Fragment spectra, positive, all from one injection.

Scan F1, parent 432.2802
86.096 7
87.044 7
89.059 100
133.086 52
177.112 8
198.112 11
Likely Nonaethylene glycol, OCCOCCOCCOCCOCCOCCOCCOCCOCCO (C18H38O10, [M+NH4]+). Confidence 0.86. Elutes at 212 s.
Assigned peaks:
87.044: C4H7O2+
89.059: C4H9O2+ from *CCOCCO
133.086: C6H13O3+ from *CCOCCOCCO
177.112: C8H17O4+ from *CCOCCOCCOCCO
198.112: C10H16NO3+
Ranked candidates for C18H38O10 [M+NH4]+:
Nonaethylene glycol, OCCOCCOCCOCCOCCOCCOCCOCCOCCO (0.86)
not listed (0.14)

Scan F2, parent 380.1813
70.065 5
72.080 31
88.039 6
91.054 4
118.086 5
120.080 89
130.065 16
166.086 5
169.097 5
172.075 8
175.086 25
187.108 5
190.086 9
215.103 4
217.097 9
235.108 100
Tentatively Asp-Phe-Val, CC(C)C(NC(=O)C(Cc1ccccc1)NC(=O)C(N)CC(=O)O)C(=O)O or a related isomer (C18H25N3O6, [M+H]+). Class: Polypeptides. Confidence 0.65. Elutes at 213 s.
Assigned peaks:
70.065: C4H8N+
72.080: C4H10N+
88.039: C3H6NO2+
91.054: C7H7+
118.086: C5H12NO2+
120.080: C8H10N+
130.065: C9H8N+
166.086: C9H12NO2+
169.097: C8H13N2O2+
172.075: C11H10NO+
175.086: C10H11N2O+
187.108: C8H15N2O3+
190.086: C11H12NO2+
215.103: C9H15N2O4+
217.097: C12H13N2O2+
235.108: C12H15N2O3+
Ranked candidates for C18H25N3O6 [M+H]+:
Asp-Phe-Val, CC(C)C(NC(=O)C(Cc1ccccc1)NC(=O)C(N)CC(=O)O)C(=O)O (0.65)
not listed (0.35)

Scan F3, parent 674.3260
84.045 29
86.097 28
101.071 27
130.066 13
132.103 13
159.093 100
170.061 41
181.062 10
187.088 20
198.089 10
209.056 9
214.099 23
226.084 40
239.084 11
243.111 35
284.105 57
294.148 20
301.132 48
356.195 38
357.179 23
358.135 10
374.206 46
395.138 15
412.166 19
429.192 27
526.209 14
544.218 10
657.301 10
Best ion formula, uncertain: C30H44N9O9+. Confidence 0.58. Elutes at 213 s.
Assigned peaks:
84.045: C4H6NO+
86.097: C5H12N+
101.071: C4H9N2O+
226.084: C12H10N4O+•
243.111: C12H13N5O+•
294.148: C19H20NO2+
301.132: C20H17N2O+
356.195: C20H26N3O3+
374.206: C20H28N3O4+
395.138: C11H21N7O9+•
Ranked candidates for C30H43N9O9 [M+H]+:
CC(NC(=O)C(Cc1c[nH]c2ccccc12)NC(=O)C(CCC(N)=O)NC(=O)C(N)CC(N)=O)C(=O)NC(C(=O)NCC(=O)O)C(C)C (0.07)
CCC(C)C(NC(=O)C(CC(N)=O)NC(=O)C(Cc1c[nH]c2ccccc12)NC(=O)C(CCC(N)=O)NC(=O)C(N)CC(N)=O)C(=O)O (in silico) (0.05)
CCC(C)C(NC(=O)C(Cc1c[nH]c2ccccc12)NC(=O)C(CC(N)=O)NC(=O)C(N)CCC(N)=O)C(=O)NC(CC(N)=O)C(=O)O (in silico) (0.03)
not listed (0.85)

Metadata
Source: Amycolatopsis japonicum
Instrument: Orbitrap ID-X
Preparation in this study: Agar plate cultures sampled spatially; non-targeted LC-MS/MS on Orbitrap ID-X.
Setting: agar plate
Study: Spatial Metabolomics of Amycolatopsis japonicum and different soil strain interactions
